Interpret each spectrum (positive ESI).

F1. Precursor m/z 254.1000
208.0971  1000 [C11H14NO3+ loss of CH2O2]
209.0965  873
237.0759  589 [C12H13O5+ loss of NH3]
191.0704  518 [C11H11O3+ loss of CH5NO2]
105.0336  509 [C7H5O+]
195.0653  376 [C10H11O4+ loss of C2H5NO]
123.0442  305 [C7H7O2+]
136.0759  231 [C8H10NO+]
145.0649  222 [C10H9O+]
162.0915  213 [C10H12NO+ loss of C2H4O4]
Annotation: C12H16NO5+; most likely C12H15NO5 as [M+H]+. No structure assigned. Confidence 0.72. tR 71 s.

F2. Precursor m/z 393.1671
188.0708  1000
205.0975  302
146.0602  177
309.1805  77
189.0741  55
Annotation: Tentative formulas, best first: C19H25N2O7+ 0.16. tR 71 s.

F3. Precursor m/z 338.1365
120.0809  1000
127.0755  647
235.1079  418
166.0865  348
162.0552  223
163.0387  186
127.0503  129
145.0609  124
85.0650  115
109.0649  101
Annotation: Low-mass fragments fit 145.0609 C5H9N2O3+, 127.0755 C7H11O2+, 127.0503 C5H7N2O2+, 120.0809 C8H10N+, 109.0649 C7H9O+, 85.0650 C5H9O+. Often a marker: 120.0809 (phenylalanine immonium); isomers are possible. tR 71 s.

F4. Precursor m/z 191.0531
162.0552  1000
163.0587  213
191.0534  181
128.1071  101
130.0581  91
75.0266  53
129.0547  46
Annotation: C10H8NO3+; most likely C10H7NO3 as [M+H]+. No structure assigned. What was isolated is the M+1 isotope of that ion. Confidence 0.84. tR 73 s.

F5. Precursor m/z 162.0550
162.0552  1000 [C9H8NO2+ precursor]
105.0336  762 [C7H5O+ loss of C2H3NO]
118.0653  275 [C8H8N+ loss of CO2]
84.9599  102
139.9822  93
144.0446  86 [C9H6NO+ loss of H2O]
134.0602  86 [C8H8NO+ loss of CO]
151.0394  50
106.0369  36
56.9654  32
Annotation: The ion is C9H8NO2+. This scan alone may not settle the call. Confidence 0.91. tR 75 s.

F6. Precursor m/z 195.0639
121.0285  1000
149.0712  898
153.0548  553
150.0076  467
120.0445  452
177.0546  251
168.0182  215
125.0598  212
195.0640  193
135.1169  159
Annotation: Tentative composition C8H12NaO4+. This scan alone may not settle the call. tR 75 s.

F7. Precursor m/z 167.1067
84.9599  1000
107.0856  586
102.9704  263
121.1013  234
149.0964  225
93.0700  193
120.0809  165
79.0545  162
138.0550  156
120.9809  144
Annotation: Neutral losses: H2O to 149.0964, CH2O2 to 121.1013, C2H4O2 to 107.0856. Low-mass fragments fit 149.0964 C10H13O+, 121.1013 C9H13+, 120.0809 C8H10N+, 107.0856 C8H11+, 93.0700 C7H9+, 79.0545 C6H7+. Often a marker: 120.0809 (phenylalanine immonium); isomers are possible. tR 76 s.

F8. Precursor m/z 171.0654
95.0493  1000 [C6H7O+ loss of C2H4O3]
125.0599  837 [C7H9O2+ loss of CH2O2]
79.0545  779 [C6H7+ loss of C2H4O4]
107.0492  723 [C7H7O+ loss of CH2O2 + H2O]
81.0338  635 [C5H5O+ loss of C3H6O3]
55.0548  588 [C4H7+]
95.0129  558 [C5H3O2+ loss of C3H8O2]
97.1013  527
135.0441  511 [C8H7O2+ loss of 2 H2O]
97.0649  500 [C6H9O+ loss of C2H2O3]
Annotation: Tentatively 3,4-dihydroxyphenylglycol, OCC(O)c1ccc(O)c(O)c1 (C8H10O4, [M+H]+). Confidence 0.61. tR 77 s.
Candidates for C8H10O4 [M+H]+, with the chance of each: 3,4-dihydroxyphenylglycol, OCC(O)c1ccc(O)c(O)c1 0.61; 1,6-Dihydroxy-4-methylcyclohexa-2,4-diene-1-carboxylic acid, CC1=CC(O)C(O)(C(=O)O)C=C1 0.08; 1,6-dihydroxy-2-methylcyclohexa-2,4-dienecarboxylic acid, CC1=CC=CC(O)C1(O)C(=O)O 0.04; none of these 0.27

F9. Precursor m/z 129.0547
84.0446  1000
55.0548  653 [C4H7+ loss of C2H2O3]
69.0339  585 [C4H5O+ loss of C2H4O2]
83.0494  440 [C5H7O+ loss of CH2O2]
111.0442  214 [C6H7O2+ loss of H2O]
129.0546  171 [C6H9O3+ precursor]
83.0605  166
83.0857  145
101.0598  122 [C5H9O2+ loss of CO]
56.9654  107
Annotation: The ion is C6H9O3+. Possibly formed in the source. Confidence 1.00. tR 77 s.

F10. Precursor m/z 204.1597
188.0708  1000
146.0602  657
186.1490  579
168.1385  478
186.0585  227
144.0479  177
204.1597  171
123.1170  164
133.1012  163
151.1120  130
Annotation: Tentative composition C10H22NO3+. Much of the strong signal is not assigned to this ion. tR 79 s.

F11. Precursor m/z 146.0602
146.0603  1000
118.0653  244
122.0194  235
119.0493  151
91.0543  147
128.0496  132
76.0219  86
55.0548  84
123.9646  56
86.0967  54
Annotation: The ion is C9H8NO+. tR 79 s.

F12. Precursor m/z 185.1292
126.0915  1000 [C7H12NO+ loss of C2H5NO]
125.1075  257 [C7H13N2+ loss of C2H4O2]
185.1288  179 [C9H17N2O2+ precursor]
109.0286  177
143.1181  139 [C7H15N2O+ loss of C2H2O]
98.0602  63 [C5H8NO+ loss of C4H9NO]
100.0758  62 [C5H10NO+ loss of C4H7NO]
84.9599  56
107.0857  52 [C8H11+ loss of CH6N2O2]
121.1013  44
Annotation: C9H17N2O2+; most likely C9H16N2O2 as [M+H]+. No structure assigned. Confidence 0.80. tR 81 s.
Candidates for C9H16N2O2 [M+H]+, with the chance of each: N-[3-(2-oxopyrrolidin-1-yl)propyl]acetamide, CC(=O)NCCCN1CCCC1=O 0.35; none of these 0.65

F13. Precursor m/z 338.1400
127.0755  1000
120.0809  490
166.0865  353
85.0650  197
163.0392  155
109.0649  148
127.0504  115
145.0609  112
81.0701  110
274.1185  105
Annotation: Low-mass fragments fit 145.0609 C5H9N2O3+, 127.0755 C7H11O2+, 127.0504 C5H7N2O2+, 120.0809 C8H10N+, 109.0649 C7H9O+, 85.0650 C5H9O+, 81.0701 C6H9+. Often a marker: 120.0809 (phenylalanine immonium); isomers are possible. tR 82 s.

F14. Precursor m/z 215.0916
155.0704  1000 [C8H11O3+ loss of C2H4O2]
151.0755  842 [C9H11O2+ loss of CH2O2 + H2O]
137.0598  572 [C8H9O2+ loss of C2H6O3]
128.1071  381
197.0809  332 [C10H13O4+ loss of H2O]
179.0705  292 [C10H11O3+ loss of 2 H2O]
93.0700  290 [C7H9+]
150.0075  275
123.0806  267 [C8H11O+ loss of C2H4O4]
95.0857  266 [C7H11+]
Annotation: C10H15O5+; most likely C10H14O5 as [M+H]+. No structure assigned. Confidence 0.77. tR 82 s.

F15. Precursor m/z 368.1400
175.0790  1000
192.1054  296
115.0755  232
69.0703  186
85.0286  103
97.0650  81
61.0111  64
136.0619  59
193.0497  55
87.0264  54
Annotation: Tentative formulas, best first: C15H22N5O4S+ 0.21. Low-mass fragments fit 136.0619 C5H6N5+, 115.0755 C6H11O2+, 97.0650 C6H9O+, 85.0286 C4H5O2+, 69.0703 C5H9+. tR 83 s.

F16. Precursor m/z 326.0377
326.0378  1000 [C11H12N5O3S2+ precursor]
150.0553  991 [C8H8NO2+]
308.0268  743 [C11H10N5O2S2+ loss of H2O]
233.0368  512 [C9H7N5OS+•]
261.0315  468 [C10H7N5O2S+•]
85.0286  390 [C4H5O2+]
260.0238  224 [C10H6N5O2S+ loss of CH6OS]
246.0446  192 [C10H8N5OS+ loss of CH4O2S]
132.0445  169 [C8H6NO+]
232.0292  157 [C9H6N5OS+ loss of C2H6O2S]
Annotation: Likely Urothion, CSc1c(C(O)CO)sc2nc3nc(N)[nH]c(=O)c3nc12 (C11H11N5O3S2, [M+H]+). Confidence 0.77. tR 83 s.
Candidates for C11H11N5O3S2 [M+H]+, with the chance of each: Urothion, CSc1c(C(O)CO)sc2nc3nc(N)[nH]c(=O)c3nc12 0.77; none of these 0.23

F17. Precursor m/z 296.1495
85.0286  1000 [C4H5O2+]
296.1491  422 [C15H22NO5+ precursor]
120.0809  285 [C8H10N+]
166.0865  162 [C9H12NO2+]
60.0813  121 [C3H10N+]
107.0493  112 [C7H7O+]
237.0760  97 [C12H13O5+ loss of C3H9N]
84.0446  70 [C4H6NO+]
121.0844  45
Annotation: C15H22NO5+; most likely C15H21NO5 as [M+H]+. No structure assigned. Confidence 0.76. tR 84 s.
Candidates for C15H21NO5 [M+H]+, with the chance of each: 4-hydroxyphenylacetoylcarnitine, C[N+](C)(C)CC(CC(=O)[O-])OC(=O)Cc1ccc(O)cc1 0.25; C[N+](C)(C)CC(CC(=O)[O-])OC(=O)Cc1cccc(O)c1 (in silico) 0.03; none of these 0.72

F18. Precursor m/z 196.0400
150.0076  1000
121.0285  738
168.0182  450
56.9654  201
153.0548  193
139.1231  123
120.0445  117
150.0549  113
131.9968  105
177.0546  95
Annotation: Reads as calcium adduct ion (CaC6H10N3O2+). Confidence 0.67. tR 84 s.

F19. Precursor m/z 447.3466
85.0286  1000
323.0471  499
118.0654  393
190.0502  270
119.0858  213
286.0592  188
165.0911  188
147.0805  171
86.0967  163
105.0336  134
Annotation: Low-mass fragments fit 119.0858 C9H11+, 118.0654 C8H8N+, 86.0967 C5H12N+, 85.0286 C4H5O2+. Often a marker: 86.0967 (leucine or isoleucine immonium); isomers are possible. tR 85 s.

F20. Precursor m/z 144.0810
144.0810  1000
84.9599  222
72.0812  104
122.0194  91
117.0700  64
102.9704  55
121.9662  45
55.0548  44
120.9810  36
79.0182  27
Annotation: Tentative composition C10H10N+. tR 85 s.

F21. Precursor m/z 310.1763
100.0758  1000 [C5H10NO+]
180.0115  353
310.1756  297 [C15H24N3O4+ precursor]
169.1338  162 [C9H17N2O+]
254.0337  153
130.0500  148 [C5H8NO3+]
287.9848  139
162.0222  128
224.0234  119
206.0278  113
Annotation: C15H24N3O4+; most likely C15H20N2O4 as [M+NH4]+. No structure assigned. Likely class: Carboxylic acids and derivatives. This scan alone may not settle the call. Confidence 0.76. tR 85 s.
Candidates for C15H20N2O4 [M+NH4]+, with the chance of each: Phenyl-butyryl-glutamine, NC(=O)CCC(NC(=O)CCCc1ccccc1)C(=O)O 0.11; none of these 0.89

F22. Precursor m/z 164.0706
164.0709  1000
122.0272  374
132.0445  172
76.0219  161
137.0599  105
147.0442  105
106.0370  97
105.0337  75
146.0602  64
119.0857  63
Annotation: The ion is C9H10NO2+. tR 86 s.

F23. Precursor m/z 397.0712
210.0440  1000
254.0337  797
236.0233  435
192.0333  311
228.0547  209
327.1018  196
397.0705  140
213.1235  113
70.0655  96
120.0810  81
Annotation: Tentative formulas, best first: C16H17N2O8S+ 0.30. Low-mass fragments fit 120.0810 C8H10N+, 70.0655 C4H8N+. tR 87 s.

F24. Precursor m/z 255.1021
209.0965  1000 [C15H13O+ loss of CH2O2]
112.0507  882
105.0337  751 [C7H5O+ benzoyl]
110.0715  203
156.0772  172
136.0760  132
255.1017  132 [C16H15O3+ precursor]
177.0548  123 [C10H9O3+ loss of C6H6]
210.0994  77
208.0971  71
Annotation: C16H14O3, seen as [M+H]+; assigned to Ketoprofen, CC(C(=O)O)c1cccc(C(=O)c2ccccc2)c1. This scan alone may not settle the call. Confidence 0.91. tR 88 s.
Candidates for C16H14O3 [M+H]+, with the chance of each: Ketoprofen, CC(C(=O)O)c1cccc(C(=O)c2ccccc2)c1 0.91; none of these 0.09

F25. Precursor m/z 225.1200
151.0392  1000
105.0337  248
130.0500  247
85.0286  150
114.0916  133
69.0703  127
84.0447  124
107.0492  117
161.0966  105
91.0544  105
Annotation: Low-mass fragments fit 130.0500 C5H8NO3+, 114.0916 C6H12NO+, 85.0286 C4H5O2+, 84.0447 C4H6NO+, 69.0703 C5H9+. tR 89 s.

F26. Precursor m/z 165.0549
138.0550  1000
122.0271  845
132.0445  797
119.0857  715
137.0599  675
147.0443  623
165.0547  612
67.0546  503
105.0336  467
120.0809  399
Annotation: Neutral losses: H2O to 147.0443, CO to 137.0599, C2H4O2 to 105.0336. Low-mass fragments fit 67.0546 C5H7+. tR 89 s.

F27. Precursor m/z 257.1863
257.1862  1000 [C13H25N2O3+ precursor]
211.1808  232 [C12H23N2O+ loss of CH2O2]
112.0507  214
111.0806  35 [C7H11O+]
130.0500  33 [C5H8NO3+]
113.0541  26
147.0765  22 [C5H11N2O3+]
84.0808  19 [C5H10N+]
105.0336  17 [C7H5O+]
129.0658  16 [C5H9N2O2+]
Annotation: C13H25N2O3+; most likely C13H24N2O3 as [M+H]+. No structure assigned. This scan alone may not settle the call. Confidence 0.73. tR 90 s.

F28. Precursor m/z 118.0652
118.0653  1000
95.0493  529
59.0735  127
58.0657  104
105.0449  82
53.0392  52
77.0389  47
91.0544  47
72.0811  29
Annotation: The ion is C8H8N+. tR 91 s.

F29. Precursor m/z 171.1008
105.0337  1000 [C7H5O+ loss of C2H10O2]
135.0806  638 [C9H11O+ loss of 2 H2O]
107.0857  506 [C8H11+ loss of CH2O2 + H2O]
150.0076  489
93.0701  477 [C7H9+ loss of C2H6O3]
130.0500  470
153.0912  462 [C9H13O2+ loss of H2O]
97.0649  428 [C6H9O+ loss of C3H6O2]
84.0446  388
55.0548  378 [C4H7+]
Annotation: C9H15O3+; most likely C9H14O3 as [M+H]+. No structure assigned. Confidence 0.73. tR 91 s.

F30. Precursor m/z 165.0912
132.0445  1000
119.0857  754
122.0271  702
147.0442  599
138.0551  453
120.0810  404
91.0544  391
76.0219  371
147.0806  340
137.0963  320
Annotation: Neutral losses: H2O to 147.0806, CO to 137.0963, CH2O2 to 119.0857. Low-mass fragments fit 137.0963 C9H13O+, 120.0810 C8H10N+, 119.0857 C9H11+, 91.0544 C7H7+. Often a marker: 120.0810 (phenylalanine immonium), 91.0544 (benzyl or tropylium); isomers are possible. tR 92 s.

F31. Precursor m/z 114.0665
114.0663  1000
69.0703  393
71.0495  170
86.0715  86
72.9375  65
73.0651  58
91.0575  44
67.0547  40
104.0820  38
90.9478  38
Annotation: Tentative composition C4H8N3O+. This spectrum alone may not be enough to confirm it. tR 93 s.

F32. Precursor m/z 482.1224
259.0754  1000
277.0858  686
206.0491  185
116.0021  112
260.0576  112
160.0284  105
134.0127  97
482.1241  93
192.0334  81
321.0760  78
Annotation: Tentative formulas, best first: C21H25NO10P+ 0.64. If C21H25NO10P+: peaks explained: 321.0760 C19H13O5+, 277.0858 C18H13O3+, 259.0754 C18H11O2+. tR 94 s.

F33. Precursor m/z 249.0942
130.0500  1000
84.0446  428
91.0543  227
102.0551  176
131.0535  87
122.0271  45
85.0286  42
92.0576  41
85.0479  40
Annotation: Low-mass fragments fit 130.0500 C5H8NO3+, 102.0551 C4H8NO2+, 91.0543 C7H7+, 84.0446 C4H6NO+. Often a marker: 91.0543 (benzyl or tropylium), 84.0446 (glutamate or glutamine fragment); isomers are possible. tR 95 s.

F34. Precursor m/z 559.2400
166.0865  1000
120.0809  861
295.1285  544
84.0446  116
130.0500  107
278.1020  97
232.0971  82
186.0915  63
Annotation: Tentative formulas, best first: C27H35N4O9+ 0.08. Low-mass fragments fit 130.0500 C5H8NO3+, 120.0809 C8H10N+, 84.0446 C4H6NO+. Often a marker: 120.0809 (phenylalanine immonium); isomers are possible. tR 95 s.

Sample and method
Source: Homo sapiens
MS platform: Q Exactive
Method: C18 positive ESI, Q Exactive
Extract: methanol
Material: urine
Clinical group: healthy
Title: Amerindians UrbanizationGradient
